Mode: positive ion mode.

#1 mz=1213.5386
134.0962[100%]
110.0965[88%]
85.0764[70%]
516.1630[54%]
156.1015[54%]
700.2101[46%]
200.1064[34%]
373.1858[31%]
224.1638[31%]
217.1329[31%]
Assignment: By mass alone: 134.0962 C9H12N+, 110.0965 C7H12N+, 85.0764 C4H9N2+. No confident formula. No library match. tR 18.4 min.

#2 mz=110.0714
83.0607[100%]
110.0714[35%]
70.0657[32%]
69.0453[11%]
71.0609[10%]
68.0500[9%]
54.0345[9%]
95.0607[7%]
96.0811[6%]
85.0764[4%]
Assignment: By mass alone: 95.0607 C5H7N2+, 83.0607 C4H7N2+, 71.0609 C3H7N2+, 69.0453 C3H5N2+, 68.0500 C4H6N+, 54.0345 C3H4N+. No confident formula. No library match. tR 18.4 min.

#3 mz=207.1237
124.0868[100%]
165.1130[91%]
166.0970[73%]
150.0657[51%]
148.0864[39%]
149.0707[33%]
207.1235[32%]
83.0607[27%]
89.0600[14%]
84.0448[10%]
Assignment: By mass alone: 124.0868 C6H10N3+, 89.0600 C4H9O2+, 84.0448 C4H6NO+, 83.0607 C4H7N2+. No confident formula. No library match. tR 18.5 min.

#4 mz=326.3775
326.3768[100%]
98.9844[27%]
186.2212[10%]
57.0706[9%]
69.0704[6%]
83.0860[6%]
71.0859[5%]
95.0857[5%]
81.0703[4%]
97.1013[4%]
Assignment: By mass alone: 97.1013 C7H13+, 95.0857 C7H11+, 83.0860 C6H11+, 81.0703 C6H9+, 71.0859 C5H11+, 69.0704 C5H9+, 57.0706 C4H9+. No confident formula. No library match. tR 18.6 min.

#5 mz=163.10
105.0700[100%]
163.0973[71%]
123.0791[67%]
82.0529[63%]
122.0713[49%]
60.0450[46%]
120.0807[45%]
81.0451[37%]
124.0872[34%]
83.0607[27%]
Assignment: The ion at 82.0529 would be the monomer if this is a proton-bound dimer. By mass alone: 120.0807 C8H10N+, 105.0700 C8H9+, 83.0607 C4H7N2+, 81.0451 C4H5N2+. No confident formula. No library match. tR 18.2 min.

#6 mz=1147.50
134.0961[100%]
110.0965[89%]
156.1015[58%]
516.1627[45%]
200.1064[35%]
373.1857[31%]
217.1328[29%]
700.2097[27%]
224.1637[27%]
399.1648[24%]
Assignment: [M+NH4]+ of C55H69ClN10O14; probably Hormaomycin, CC=CC1CC2C(=O)OC(C)C(NC(=O)C(CC3CC3[N+](=O)[O-])NC(=O)c3ccc(Cl)n3O)C(=O)NC(C(C)c3ccccc3)C(=O)NC(CC3CC3[N+](=O)[O-])C(=O)NC(C(C)c3ccccc3)C(=O)NC(C(C)CC)C(=O)N2C1 or a near isomer. The selected precursor is its M+1 isotope peak. Estimated probability 0.80. tR 18.2 min.

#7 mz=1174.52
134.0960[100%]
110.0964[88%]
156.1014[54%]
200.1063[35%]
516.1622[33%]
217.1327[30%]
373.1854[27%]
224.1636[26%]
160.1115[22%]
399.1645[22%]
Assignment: By mass alone: 110.0964 C7H12N+. No confident formula. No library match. tR 18.3 min.

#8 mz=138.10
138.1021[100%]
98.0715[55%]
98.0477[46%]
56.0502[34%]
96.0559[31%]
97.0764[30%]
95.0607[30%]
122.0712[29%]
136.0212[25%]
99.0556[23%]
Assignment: By mass alone: 56.0502 C3H6N+. No confident formula. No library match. tR 18.4 min.

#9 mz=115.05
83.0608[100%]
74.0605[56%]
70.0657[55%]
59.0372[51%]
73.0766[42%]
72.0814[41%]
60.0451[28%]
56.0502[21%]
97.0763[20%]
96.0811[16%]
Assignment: By mass alone: 83.0608 C4H7N2+, 60.0451 C2H6NO+, 56.0502 C3H6N+. No confident formula. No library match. tR 18.6 min.

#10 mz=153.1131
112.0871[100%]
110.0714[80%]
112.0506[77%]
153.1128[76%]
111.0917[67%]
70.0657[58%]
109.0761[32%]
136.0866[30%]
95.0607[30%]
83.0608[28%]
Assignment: By mass alone: 112.0871 C5H10N3+, 111.0917 C6H11N2+, 110.0714 C5H8N3+, 109.0761 C6H9N2+, 95.0607 C5H7N2+, 83.0608 C4H7N2+, 70.0657 C4H8N+. No confident formula. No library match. tR 18.4 min.

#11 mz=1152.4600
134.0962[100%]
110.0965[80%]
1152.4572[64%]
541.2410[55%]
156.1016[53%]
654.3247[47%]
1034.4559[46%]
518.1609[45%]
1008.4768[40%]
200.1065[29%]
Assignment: [M+Na]+ of C55H69ClN10O14; probably Hormaomycin, CC=CC1CC2C(=O)OC(C)C(NC(=O)C(CC3CC3[N+](=O)[O-])NC(=O)c3ccc(Cl)n3O)C(=O)NC(C(C)c3ccccc3)C(=O)NC(CC3CC3[N+](=O)[O-])C(=O)NC(C(C)c3ccccc3)C(=O)NC(C(C)CC)C(=O)N2C1 or a near isomer. The selected precursor is its M+1 isotope peak. Estimated probability 0.82. tR 18.3 min.

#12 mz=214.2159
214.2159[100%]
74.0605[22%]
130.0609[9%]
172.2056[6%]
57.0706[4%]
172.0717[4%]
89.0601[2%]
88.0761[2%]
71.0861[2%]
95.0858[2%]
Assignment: By mass alone: 88.0761 C4H10NO+, 74.0605 C3H8NO+, 71.0861 C5H11+, 57.0706 C4H9+. No confident formula. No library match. tR 18.4 min.

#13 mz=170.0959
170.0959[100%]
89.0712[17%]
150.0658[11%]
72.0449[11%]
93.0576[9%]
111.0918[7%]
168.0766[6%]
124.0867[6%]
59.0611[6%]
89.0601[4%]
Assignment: No confident formula. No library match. tR 18.4 min.

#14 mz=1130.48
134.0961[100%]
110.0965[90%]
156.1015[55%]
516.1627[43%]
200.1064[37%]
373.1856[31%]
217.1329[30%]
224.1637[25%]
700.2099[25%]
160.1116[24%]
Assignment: Tentatively Hormaomycin, CC=CC1CC2C(=O)OC(C)C(NC(=O)C(CC3CC3[N+](=O)[O-])NC(=O)c3ccc(Cl)n3O)C(=O)NC(C(C)c3ccccc3)C(=O)NC(CC3CC3[N+](=O)[O-])C(=O)NC(C(C)c3ccccc3)C(=O)NC(C(C)CC)C(=O)N2C1 or a related isomer (C55H69ClN10O14, [M+H]+). Likely class: Peptidomimetics. The selected precursor is its M+1 isotope peak. Estimated probability 0.65. tR 18.2 min.

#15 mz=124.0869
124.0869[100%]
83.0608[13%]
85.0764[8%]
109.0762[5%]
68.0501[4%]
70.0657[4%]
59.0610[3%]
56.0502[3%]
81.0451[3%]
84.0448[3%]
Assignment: By mass alone: 109.0762 C6H9N2+, 83.0608 C4H7N2+, 81.0451 C4H5N2+, 70.0657 C4H8N+, 68.0501 C4H6N+, 59.0610 C2H7N2+, 56.0502 C3H6N+. No confident formula. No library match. tR 18.6 min.

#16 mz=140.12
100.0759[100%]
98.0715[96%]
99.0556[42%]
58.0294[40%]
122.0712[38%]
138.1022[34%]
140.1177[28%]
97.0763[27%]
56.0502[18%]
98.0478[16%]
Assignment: By mass alone: 98.0715 C4H8N3+, 97.0763 C5H9N2+, 56.0502 C3H6N+. No confident formula. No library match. tR 18.5 min.

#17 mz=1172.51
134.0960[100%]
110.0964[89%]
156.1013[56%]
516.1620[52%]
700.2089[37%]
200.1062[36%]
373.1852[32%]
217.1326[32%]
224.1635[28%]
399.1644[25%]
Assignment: By mass alone: 110.0964 C7H12N+. No confident formula. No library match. tR 18.3 min.

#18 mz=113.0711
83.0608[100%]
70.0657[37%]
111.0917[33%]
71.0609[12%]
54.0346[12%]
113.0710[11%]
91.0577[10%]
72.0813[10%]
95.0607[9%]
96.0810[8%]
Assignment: By mass alone: 95.0607 C5H7N2+, 83.0608 C4H7N2+, 71.0609 C3H7N2+, 70.0657 C4H8N+, 54.0346 C3H4N+. No confident formula. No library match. tR 18.4 min.

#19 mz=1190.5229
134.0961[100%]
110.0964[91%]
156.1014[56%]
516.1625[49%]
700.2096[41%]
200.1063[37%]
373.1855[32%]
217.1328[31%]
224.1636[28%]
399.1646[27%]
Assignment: By mass alone: 110.0964 C7H12N+. No confident formula. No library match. tR 18.4 min.

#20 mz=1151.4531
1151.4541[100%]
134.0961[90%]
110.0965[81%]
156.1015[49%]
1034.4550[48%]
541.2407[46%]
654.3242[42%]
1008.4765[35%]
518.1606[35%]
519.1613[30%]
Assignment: By mass alone: 134.0961 C9H12N+, 110.0965 C7H12N+. No confident formula. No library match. tR 18.4 min.

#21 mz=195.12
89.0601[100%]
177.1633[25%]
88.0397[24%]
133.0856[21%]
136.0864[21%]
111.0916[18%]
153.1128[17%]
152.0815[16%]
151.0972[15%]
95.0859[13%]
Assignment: By mass alone: 111.0916 C6H11N2+, 95.0859 C7H11+. No confident formula. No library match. tR 18.3 min.

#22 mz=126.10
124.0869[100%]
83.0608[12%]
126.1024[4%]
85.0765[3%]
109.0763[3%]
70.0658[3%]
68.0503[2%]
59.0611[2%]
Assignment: No confident formula. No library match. tR 18.3 min.

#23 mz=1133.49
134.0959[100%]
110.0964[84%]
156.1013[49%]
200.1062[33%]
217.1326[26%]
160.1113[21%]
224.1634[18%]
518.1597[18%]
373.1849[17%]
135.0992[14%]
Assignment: Likely formula C55H71ClN10O14 ([M+H]+, ion C55H72ClN10O14+). The selected precursor is its M+2 isotope peak. Estimated probability 0.75. tR 18.3 min.

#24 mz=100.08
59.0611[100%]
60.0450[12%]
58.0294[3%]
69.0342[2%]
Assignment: No confident formula. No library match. tR 18.5 min.

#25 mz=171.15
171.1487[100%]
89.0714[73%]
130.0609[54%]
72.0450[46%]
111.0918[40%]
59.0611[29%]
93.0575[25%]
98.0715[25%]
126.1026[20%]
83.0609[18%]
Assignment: By mass alone: 111.0918 C6H11N2+, 98.0715 C4H8N3+, 89.0714 C3H9N2O+, 83.0609 C4H7N2+, 72.0450 C3H6NO+, 59.0611 C2H7N2+. No confident formula. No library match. tR 18.6 min.

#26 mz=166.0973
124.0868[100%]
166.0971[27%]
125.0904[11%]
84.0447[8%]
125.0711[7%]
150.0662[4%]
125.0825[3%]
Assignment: By mass alone: 125.0711 C6H9N2O+, 124.0868 C6H10N3+, 84.0447 C4H6NO+. No confident formula. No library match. tR 18.2 min.

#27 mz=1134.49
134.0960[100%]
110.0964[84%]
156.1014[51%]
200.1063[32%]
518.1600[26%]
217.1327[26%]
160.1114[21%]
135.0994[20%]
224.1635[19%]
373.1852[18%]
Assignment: By mass alone: 110.0964 C7H12N+. No confident formula. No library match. tR 18.3 min.

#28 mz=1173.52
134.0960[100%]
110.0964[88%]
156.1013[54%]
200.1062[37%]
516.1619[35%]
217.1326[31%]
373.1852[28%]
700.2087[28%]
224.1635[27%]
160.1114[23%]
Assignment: By mass alone: 110.0964 C7H12N+. No confident formula. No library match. tR 18.3 min.

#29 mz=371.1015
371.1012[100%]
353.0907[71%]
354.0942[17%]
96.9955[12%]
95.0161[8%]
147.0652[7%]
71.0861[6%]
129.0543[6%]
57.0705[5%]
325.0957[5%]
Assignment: By mass alone: 71.0861 C5H11+, 57.0705 C4H9+. No confident formula. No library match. tR 18.5 min.

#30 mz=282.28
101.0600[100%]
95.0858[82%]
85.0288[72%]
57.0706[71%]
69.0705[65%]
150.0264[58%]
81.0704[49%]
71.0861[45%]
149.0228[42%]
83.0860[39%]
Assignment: By mass alone: 95.0858 C7H11+, 83.0860 C6H11+, 81.0704 C6H9+, 71.0861 C5H11+, 69.0705 C5H9+, 57.0706 C4H9+. No confident formula. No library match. tR 18.2 min.

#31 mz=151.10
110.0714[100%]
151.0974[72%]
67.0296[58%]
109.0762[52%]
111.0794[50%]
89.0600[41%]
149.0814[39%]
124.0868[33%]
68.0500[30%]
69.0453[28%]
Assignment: By mass alone: 69.0453 C3H5N2+, 68.0500 C4H6N+, 67.0296 C3H3N2+. No confident formula. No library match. tR 18.4 min.

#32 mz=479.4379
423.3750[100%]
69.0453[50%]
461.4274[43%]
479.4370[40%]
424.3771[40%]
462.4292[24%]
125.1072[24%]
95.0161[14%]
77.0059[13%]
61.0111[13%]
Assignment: By mass alone: 125.1072 C7H13N2+, 69.0453 C3H5N2+. No confident formula. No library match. tR 18.5 min.

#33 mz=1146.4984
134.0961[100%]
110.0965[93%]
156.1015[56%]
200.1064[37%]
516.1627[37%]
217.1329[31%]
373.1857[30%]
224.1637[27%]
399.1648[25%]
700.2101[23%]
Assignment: By mass alone: 134.0961 C9H12N+, 110.0965 C7H12N+. No confident formula. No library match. tR 18.4 min.

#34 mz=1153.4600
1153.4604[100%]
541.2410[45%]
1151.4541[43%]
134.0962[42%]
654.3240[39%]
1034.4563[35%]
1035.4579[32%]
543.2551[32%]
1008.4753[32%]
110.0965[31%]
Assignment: Composition C55H69ClN10NaO14+; not identified further. The selected precursor is its M+2 isotope peak. Estimated probability 0.96. tR 18.3 min.

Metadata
Species: Streptomyces griseoflavus
Mass spectrometer: Q Exactive
Preparation in this study: LC-purified hormaomycin analysed on a Q Exactive mass spectrometer.
Run type: standard
Method: Q Exactive
Material: hormaomycin (LC purified)
Strain: W384
Study: hormaomycin (Streptomyces griseoflavus W384)
